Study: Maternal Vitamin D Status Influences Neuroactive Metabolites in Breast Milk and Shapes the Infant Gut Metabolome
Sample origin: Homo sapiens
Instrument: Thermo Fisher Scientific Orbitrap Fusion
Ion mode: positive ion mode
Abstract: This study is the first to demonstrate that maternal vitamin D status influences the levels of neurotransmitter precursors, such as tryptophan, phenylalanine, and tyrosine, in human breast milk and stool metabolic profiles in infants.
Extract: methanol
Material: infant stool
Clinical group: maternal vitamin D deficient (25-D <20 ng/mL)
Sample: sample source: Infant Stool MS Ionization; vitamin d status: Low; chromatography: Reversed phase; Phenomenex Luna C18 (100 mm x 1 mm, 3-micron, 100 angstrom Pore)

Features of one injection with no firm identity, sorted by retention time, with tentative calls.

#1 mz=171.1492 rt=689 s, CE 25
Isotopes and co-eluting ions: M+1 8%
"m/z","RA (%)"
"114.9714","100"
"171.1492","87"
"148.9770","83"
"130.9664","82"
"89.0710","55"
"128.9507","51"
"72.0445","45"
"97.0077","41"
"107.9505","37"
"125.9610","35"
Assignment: Ion formula probably C9H19N2O+. Much of the strong signal is not assigned to this ion.

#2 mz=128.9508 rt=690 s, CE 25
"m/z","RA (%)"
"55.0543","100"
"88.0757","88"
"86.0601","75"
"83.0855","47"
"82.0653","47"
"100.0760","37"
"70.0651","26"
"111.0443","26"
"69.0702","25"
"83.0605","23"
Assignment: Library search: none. No confident formula. The spectrum may be mixed.

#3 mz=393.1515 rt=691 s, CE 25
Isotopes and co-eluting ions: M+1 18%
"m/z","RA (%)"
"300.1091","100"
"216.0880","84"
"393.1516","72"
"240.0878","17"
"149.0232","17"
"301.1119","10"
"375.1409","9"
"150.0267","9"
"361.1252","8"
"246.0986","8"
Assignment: [M+H]+ of C16H20N6O6; best candidate, uncertain: COC(=O)NC(C(=O)OC)C(O)Cc1c(C)nc2n(C)c3nc[nH]c3c(=O)n12. Likely class: Carboxylic acids and derivatives. (p = 0.65).
Candidates for C16H20N6O6 [M+H]+, with the chance of each: 65% COC(=O)NC(C(=O)OC)C(O)Cc1c(C)nc2n(C)c3nc[nH]c3c(=O)n12; 3% COC(=O)NC(CC(O)c1c(C)nc2n(C)c3nc[nH]c3c(=O)n12)C(=O)OC (in silico); 32% none of these
Peak assignments: 393.1516 C16H21N6O6+ precursor; 375.1409 C16H19N6O5+; 361.1252 C15H17N6O5+; 300.1091 C14H14N5O3+; 246.0986 C11H12N5O2+; 240.0878 C12H10N5O+; 216.0880 C10H10N5O+; 149.0232 C8H5O3+

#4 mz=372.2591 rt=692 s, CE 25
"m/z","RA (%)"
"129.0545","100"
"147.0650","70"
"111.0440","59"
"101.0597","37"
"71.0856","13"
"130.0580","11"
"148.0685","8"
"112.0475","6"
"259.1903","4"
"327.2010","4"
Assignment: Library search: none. No confident formula. Small ions: 147.0650 C6H11O4+, 129.0545 C6H9O3+, 111.0440 C6H7O2+, 101.0597 C5H9O2+, 71.0856 C5H11+. The spectrum may be mixed.

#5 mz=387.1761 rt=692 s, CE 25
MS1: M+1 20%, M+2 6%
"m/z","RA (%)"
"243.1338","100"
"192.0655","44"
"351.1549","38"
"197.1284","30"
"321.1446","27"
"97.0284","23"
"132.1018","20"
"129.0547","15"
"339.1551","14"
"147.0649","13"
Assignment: Ion formula probably C17H27N2O8+. (p = 0.64).
Peak assignments: 351.1549 C17H23N2O6+; 339.1551 C16H23N2O6+; 321.1446 C16H21N2O5+; 243.1338 C11H19N2O4+; 197.1284 C10H17N2O2+; 192.0655 C10H10NO3+; 147.0649 C6H11O4+; 132.1018 C6H14NO2+; 129.0547 C6H9O3+; 97.0284 C5H5O2+

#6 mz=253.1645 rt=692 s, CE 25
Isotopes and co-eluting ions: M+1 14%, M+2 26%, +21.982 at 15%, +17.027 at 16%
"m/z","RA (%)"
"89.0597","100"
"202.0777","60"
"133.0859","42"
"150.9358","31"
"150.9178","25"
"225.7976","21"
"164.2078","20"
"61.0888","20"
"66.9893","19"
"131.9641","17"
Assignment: Ion formula probably C11H25O6+. A better scan would help confirm this. Much of the strong signal is not assigned to this ion.

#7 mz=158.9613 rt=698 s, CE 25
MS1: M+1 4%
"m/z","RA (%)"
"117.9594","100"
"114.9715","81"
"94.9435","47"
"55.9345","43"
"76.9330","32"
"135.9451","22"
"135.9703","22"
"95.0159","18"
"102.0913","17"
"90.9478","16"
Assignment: Likely inorganic or metal-containing ion. (p = 0.80)

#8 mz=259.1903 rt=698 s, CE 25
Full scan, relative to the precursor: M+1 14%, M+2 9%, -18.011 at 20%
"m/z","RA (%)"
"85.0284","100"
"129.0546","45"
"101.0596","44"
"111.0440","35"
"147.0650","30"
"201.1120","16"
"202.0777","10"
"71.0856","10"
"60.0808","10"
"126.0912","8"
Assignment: [M+H]+ of C14H26O4; a weak lead is dibutyladipate, CCCCOC(=O)CCCCC(=O)OCCCC or something close to it. A better scan would help confirm this. (p = 0.52).
Candidates for C14H26O4 [M+H]+, with the chance of each: 20% dibutyladipate, CCCCOC(=O)CCCCC(=O)OCCCC; 11% Diisobutyl adipate, CC(C)COC(=O)CCCCC(=O)OCC(C)C; 5% 6-octoxy-6-oxohexanoic acid, CCCCCCCCOC(=O)CCCCC(=O)O; 64% none of these
Peak assignments: 201.1120 C10H17O4+; 147.0650 C6H11O4+; 129.0546 C6H9O3+; 111.0440 C6H7O2+; 101.0596 C5H9O2+; 85.0284 C4H5O2+; 71.0856 C5H11+

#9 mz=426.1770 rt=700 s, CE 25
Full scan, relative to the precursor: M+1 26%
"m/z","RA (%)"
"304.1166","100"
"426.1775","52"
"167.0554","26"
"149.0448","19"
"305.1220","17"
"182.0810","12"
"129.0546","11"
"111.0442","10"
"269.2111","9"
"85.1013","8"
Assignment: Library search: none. Candidate ion formulas, none certain: C21H32NO4S2+ 0.09. Small ions: 149.0448 C5H9O5+, 129.0546 C6H9O3+, 111.0442 C6H7O2+, 85.1013 C6H13+.

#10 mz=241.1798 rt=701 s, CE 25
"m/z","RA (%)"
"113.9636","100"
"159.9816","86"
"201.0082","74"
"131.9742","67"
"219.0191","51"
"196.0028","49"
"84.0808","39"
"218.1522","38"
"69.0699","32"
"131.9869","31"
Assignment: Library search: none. No confident formula. Small ions: 69.0699 C5H9+. The spectrum may be mixed.

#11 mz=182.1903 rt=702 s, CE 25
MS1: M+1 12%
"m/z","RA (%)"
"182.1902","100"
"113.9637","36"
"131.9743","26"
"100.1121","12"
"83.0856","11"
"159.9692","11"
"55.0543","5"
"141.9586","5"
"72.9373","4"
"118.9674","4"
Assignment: Ion formula C12H24N+; adduct and structure open.

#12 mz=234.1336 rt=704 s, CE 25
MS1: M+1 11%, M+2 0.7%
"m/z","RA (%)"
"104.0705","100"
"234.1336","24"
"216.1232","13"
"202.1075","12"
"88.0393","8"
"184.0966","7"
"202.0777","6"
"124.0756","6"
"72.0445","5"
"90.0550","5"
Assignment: [M+H]+ of C10H19NO5; best candidate, uncertain: Methyl pantothenate, COC(=O)CCNC(=O)C(O)C(C)(C)CO. Likely class: Carboxylic acids and derivatives. (p = 0.64).
Candidates for C10H19NO5 [M+H]+, with the chance of each: 64% Methyl pantothenate, COC(=O)CCNC(=O)C(O)C(C)(C)CO; 36% none of these
Peak assignments: 234.1336 C10H20NO5+ precursor; 216.1232 C10H18NO4+; 202.1075 C9H16NO4+; 184.0966 C9H14NO3+; 124.0756 C7H10NO+; 104.0705 C4H10NO2+; 90.0550 C3H8NO2+; 88.0393 C3H6NO2+; 72.0445 C3H6NO+

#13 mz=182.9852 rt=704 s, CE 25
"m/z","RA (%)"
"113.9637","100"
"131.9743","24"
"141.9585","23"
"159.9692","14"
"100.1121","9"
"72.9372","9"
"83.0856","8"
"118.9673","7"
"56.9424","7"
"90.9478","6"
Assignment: Likely inorganic or metal-containing ion. (p = 0.80) The spectrum may be mixed.

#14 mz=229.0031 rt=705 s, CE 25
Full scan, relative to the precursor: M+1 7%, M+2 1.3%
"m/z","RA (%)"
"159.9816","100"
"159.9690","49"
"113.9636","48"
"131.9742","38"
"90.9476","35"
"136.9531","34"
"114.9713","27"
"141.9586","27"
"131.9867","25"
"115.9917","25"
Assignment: Likely inorganic or metal-containing ion. (p = 0.65)

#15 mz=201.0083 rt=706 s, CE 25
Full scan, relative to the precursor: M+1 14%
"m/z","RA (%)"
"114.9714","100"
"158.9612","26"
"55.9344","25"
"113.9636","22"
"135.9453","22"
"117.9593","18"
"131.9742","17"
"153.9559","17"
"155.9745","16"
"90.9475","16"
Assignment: Likely inorganic or metal-containing ion. (p = 0.65)

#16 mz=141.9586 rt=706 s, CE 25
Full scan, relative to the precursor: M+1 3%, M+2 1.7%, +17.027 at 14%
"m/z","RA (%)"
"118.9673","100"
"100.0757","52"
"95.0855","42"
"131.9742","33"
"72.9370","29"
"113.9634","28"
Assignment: Likely inorganic or metal-containing ion. (p = 0.80)

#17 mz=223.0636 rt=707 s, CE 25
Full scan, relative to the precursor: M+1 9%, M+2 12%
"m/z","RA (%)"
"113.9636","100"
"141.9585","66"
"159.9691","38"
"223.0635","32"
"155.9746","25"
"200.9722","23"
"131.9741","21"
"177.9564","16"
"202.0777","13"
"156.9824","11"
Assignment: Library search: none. No confident formula.

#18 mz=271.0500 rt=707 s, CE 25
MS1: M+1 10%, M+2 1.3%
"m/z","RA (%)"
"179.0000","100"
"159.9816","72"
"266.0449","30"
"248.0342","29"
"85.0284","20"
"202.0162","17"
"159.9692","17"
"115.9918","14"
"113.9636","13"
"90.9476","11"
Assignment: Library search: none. Candidate ion formulas, none certain: C9H11N4O4S+ 0.14. Small ions: 85.0284 C4H5O2+.

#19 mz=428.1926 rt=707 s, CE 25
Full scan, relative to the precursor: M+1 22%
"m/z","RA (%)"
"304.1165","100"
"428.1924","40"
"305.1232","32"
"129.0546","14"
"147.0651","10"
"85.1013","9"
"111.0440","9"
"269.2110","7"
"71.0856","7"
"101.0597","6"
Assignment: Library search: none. No confident formula. Small ions: 147.0651 C6H11O4+, 129.0546 C6H9O3+, 111.0440 C6H7O2+, 101.0597 C5H9O2+, 85.1013 C6H13+, 71.0856 C5H11+.

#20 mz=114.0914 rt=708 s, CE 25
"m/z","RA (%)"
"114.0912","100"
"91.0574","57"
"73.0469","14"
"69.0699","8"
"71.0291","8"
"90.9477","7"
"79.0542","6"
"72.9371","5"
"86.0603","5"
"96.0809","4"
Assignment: Ion formula C6H12NO+; adduct and structure open. The spectrum may be mixed.

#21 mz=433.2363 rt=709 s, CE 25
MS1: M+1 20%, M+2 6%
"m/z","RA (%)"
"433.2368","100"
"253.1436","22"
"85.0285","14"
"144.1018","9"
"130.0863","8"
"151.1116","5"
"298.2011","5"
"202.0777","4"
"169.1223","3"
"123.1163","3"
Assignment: Ion formula probably C20H37N2O6S+. (p = 0.74).
Peak assignments: 433.2368 C20H37N2O6S+ precursor; 298.2011 C16H28NO4+; 253.1436 C14H21O4+; 169.1223 C10H17O2+; 151.1116 C10H15O+; 144.1018 C7H14NO2+; 130.0863 C6H12NO2+; 123.1163 C9H15+; 85.0285 C4H5O2+

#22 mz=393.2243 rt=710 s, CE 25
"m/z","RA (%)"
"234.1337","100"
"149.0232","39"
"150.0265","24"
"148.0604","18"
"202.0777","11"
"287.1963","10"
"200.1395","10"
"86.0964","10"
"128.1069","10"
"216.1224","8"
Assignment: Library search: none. No confident formula. Small ions: 148.0604 C5H10NO4+, 128.1069 C7H14NO+, 86.0964 C5H12N+. The spectrum may be mixed.

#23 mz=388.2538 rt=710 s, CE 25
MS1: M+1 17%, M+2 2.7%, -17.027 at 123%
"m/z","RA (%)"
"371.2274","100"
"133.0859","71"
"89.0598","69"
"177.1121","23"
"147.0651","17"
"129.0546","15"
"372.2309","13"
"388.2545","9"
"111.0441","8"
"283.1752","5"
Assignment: Likely Octaethylene glycol, OCCOCCOCCOCCOCCOCCOCCOCCO (C16H34O9, [M+NH4]+). Likely class: Organooxygen compounds. (p = 0.90).
Candidates for C16H34O9 [M+NH4]+, with the chance of each: 90% Octaethylene glycol, OCCOCCOCCOCCOCCOCCOCCOCCO; 10% none of these
Peak assignments: 388.2545 C16H38NO9+ precursor; 371.2274 C16H35O9+; 283.1752 C12H27O7+ (*OCCOCCOCCOCCOCCOCCO); 177.1121 C8H17O4+ (*CCOCCOCCOCCO); 147.0651 C6H11O4+; 133.0859 C6H13O3+ (*CCOCCOCCO); 129.0546 C6H9O3+; 111.0441 C6H7O2+; 89.0598 C4H9O2+ (*CCOCCO)

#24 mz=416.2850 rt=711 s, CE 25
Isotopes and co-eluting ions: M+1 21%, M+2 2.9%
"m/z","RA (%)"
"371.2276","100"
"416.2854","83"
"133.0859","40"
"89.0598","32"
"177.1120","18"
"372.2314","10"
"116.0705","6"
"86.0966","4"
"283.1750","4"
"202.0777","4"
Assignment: Ion C18H42NO9+, likely [M+NH4]+ of C18H38O9; structure open. Likely class: Organooxygen compounds. (p = 0.82).
Candidates for C18H38O9 [M+NH4]+, with the chance of each: 41% 3,6,9,12,15,18,21,24-octaoxahexacosan-1-ol, CCOCCOCCOCCOCCOCCOCCOCCOCCO; 59% none of these
Peak assignments: 416.2854 C18H42NO9+ precursor; 371.2276 C16H35O9+; 177.1120 C8H17O4+; 133.0859 C6H13O3+; 89.0598 C4H9O2+

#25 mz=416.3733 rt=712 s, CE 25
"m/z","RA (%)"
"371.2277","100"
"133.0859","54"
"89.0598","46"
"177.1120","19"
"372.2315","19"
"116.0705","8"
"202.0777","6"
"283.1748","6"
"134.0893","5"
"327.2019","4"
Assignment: Ion C24H50NO4+, likely [M+NH4]+ of C24H46O4; structure open. A better scan would help confirm this. (p = 0.79) The spectrum may be mixed.

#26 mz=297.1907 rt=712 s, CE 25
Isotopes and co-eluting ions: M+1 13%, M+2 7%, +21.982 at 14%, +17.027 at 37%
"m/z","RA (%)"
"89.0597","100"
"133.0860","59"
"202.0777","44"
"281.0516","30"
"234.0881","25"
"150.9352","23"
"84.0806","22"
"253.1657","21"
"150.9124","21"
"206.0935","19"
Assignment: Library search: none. No confident formula. Small ions: 133.0860 C6H13O3+, 89.0597 C4H9O2+, 84.0806 C5H10N+. Often a marker: 133.0860 (polyethylene glycol unit), 89.0597 (polyethylene glycol unit), 84.0806 (lysine or pipecolate immonium); isomers are possible.

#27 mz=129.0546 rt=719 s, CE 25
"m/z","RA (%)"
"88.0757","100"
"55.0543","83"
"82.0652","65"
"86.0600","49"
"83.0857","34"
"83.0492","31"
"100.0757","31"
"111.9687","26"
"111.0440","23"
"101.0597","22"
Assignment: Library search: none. No confident formula. Neutral losses: CH2O2 to 83.0492, C2H2O3 to 55.0543. Small ions: 111.0440 C6H7O2+, 101.0597 C5H9O2+, 83.0492 C5H7O+, 55.0543 C4H7+. The spectrum may be mixed.

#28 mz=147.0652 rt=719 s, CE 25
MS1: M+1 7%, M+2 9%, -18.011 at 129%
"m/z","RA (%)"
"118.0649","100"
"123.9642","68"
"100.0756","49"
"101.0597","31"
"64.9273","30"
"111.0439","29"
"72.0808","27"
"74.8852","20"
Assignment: Ion formula C6H11O4+; adduct and structure open. Much of the strong signal is not assigned to this ion.

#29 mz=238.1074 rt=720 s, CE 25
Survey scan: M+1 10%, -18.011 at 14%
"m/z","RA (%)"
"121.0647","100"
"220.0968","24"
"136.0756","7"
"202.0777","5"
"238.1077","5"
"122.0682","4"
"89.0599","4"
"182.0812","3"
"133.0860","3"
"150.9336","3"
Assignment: Likely 4-[2-(4-hydroxyphenyl)ethylamino]-4-oxobutanoic acid, O=C(O)CCC(=O)NCCc1ccc(O)cc1 (C12H15NO4, [M+H]+). Likely class: Phenols. (p = 0.75).
Candidates for C12H15NO4 [M+H]+, with the chance of each: 75% 4-[2-(4-hydroxyphenyl)ethylamino]-4-oxobutanoic acid, O=C(O)CCC(=O)NCCc1ccc(O)cc1; 25% none of these
Peak assignments: 238.1077 C12H16NO4+ precursor; 220.0968 C12H14NO3+; 136.0756 C8H10NO+ (*NCCc1ccc(O)cc1); 121.0647 C8H9O+ (*CCc1ccc(O)cc1)

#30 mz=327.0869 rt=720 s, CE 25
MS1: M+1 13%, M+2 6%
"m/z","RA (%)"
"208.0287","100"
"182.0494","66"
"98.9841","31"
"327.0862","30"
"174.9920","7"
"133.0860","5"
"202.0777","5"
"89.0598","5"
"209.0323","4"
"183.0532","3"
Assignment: [M+H]+ of C11H14N6O4S; best candidate, uncertain: CSc1nc(NC(=O)NC(C(=O)O)C(C)O)c2[nH]cnc2n1. (p = 0.54).
Candidates for C11H14N6O4S [M+H]+, with the chance of each: 54% CSc1nc(NC(=O)NC(C(=O)O)C(C)O)c2[nH]cnc2n1; 46% none of these
Peak assignments: 327.0862 C11H15N6O4S+ precursor; 208.0287 C7H6N5OS+; 182.0494 C6H8N5S+; 89.0598 C4H9O2+

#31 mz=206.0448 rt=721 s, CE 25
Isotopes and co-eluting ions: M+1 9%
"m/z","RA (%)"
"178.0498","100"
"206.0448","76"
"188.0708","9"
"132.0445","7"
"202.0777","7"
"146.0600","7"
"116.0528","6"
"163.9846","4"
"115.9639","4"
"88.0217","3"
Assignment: Likely xanthurenic acid, O=C(O)c1cc(O)c2cccc(O)c2n1 (C10H7NO4, [M+H]+). Likely class: Quinolines and derivatives. (p = 0.72).
Candidates for C10H7NO4 [M+H]+, with the chance of each: 72% xanthurenic acid, O=C(O)c1cc(O)c2cccc(O)c2n1; 28% none of these
Peak assignments: 206.0448 C10H8NO4+ precursor; 178.0498 C9H8NO3+; 132.0445 C8H6NO+

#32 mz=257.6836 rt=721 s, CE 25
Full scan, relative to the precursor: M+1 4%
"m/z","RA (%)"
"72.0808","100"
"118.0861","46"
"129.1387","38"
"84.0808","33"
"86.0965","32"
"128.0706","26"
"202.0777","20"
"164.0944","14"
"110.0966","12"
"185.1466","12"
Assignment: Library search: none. No confident formula.

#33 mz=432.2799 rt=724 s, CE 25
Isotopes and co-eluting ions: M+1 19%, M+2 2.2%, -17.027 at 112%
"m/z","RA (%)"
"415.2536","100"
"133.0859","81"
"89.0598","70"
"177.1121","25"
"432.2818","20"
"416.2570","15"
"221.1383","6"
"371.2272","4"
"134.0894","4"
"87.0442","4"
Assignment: Likely Nonaethylene glycol, OCCOCCOCCOCCOCCOCCOCCOCCOCCO (C18H38O10, [M+NH4]+). Likely class: Organooxygen compounds. (p = 0.86).
Candidates for C18H38O10 [M+NH4]+, with the chance of each: 86% Nonaethylene glycol, OCCOCCOCCOCCOCCOCCOCCOCCOCCO; 14% none of these
Peak assignments: 432.2818 C18H42NO10+ precursor; 415.2536 C18H39O10+; 371.2272 C16H35O9+ (*OCCOCCOCCOCCOCCOCCOCCOCCO); 221.1383 C10H21O5+ (*CCOCCOCCOCCOCCO); 177.1121 C8H17O4+ (*CCOCCOCCOCCO); 133.0859 C6H13O3+ (*CCOCCOCCO); 89.0598 C4H9O2+ (*CCOCCO); 87.0442 C4H7O2+

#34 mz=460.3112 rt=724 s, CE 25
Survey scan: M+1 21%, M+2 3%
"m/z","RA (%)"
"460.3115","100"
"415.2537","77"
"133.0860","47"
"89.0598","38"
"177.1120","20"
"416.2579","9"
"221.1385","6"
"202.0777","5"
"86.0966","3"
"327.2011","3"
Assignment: [M+NH4]+ of C20H42O10; best candidate, uncertain: PEG-10EO, CCOCCOCCOCCOCCOCCOCCOCCOCCOCCO. Likely class: Organooxygen compounds. (p = 0.53).
Candidates for C20H42O10 [M+NH4]+, with the chance of each: 53% PEG-10EO, CCOCCOCCOCCOCCOCCOCCOCCOCCOCCO; 47% none of these
Peak assignments: 460.3115 C20H46NO10+ precursor; 415.2537 C18H39O10+; 221.1385 C10H21O5+; 177.1120 C8H17O4+; 133.0860 C6H13O3+; 89.0598 C4H9O2+
